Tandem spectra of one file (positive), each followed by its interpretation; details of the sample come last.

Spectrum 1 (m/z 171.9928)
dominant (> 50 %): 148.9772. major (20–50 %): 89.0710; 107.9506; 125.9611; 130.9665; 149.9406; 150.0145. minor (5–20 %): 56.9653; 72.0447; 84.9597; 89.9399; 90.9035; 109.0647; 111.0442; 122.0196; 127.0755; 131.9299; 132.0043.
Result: Reads as inorganic or metal-containing ion. (p = 0.80). RT 70 s.

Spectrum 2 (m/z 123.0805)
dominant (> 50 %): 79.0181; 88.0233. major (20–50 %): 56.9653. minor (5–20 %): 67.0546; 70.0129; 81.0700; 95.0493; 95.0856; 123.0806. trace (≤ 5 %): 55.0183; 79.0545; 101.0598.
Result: Ion C8H11O+, likely [M+H]+ of C8H10O; structure open. Much of the strong signal is not assigned to this ion. RT 71 s.

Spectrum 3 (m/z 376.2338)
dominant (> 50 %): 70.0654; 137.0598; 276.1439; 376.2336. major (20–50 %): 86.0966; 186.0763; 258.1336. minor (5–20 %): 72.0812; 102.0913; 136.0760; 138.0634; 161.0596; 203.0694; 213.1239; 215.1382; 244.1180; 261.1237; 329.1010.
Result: By mass alone: 136.0760 C8H10NO+, 86.0966 C5H12N+, 72.0812 C4H10N+, 70.0654 C4H8N+. Ranked ion formulas (unconfirmed): C18H34NO7+ (82% of fragment height). RT 70 s.

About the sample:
Source given for the study: environmental samples
Mass spectrometer: Q Exactive
Preparation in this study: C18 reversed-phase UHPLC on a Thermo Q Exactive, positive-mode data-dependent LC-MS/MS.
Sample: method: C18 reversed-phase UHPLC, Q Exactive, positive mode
Study: EMP 500 Metabolomics
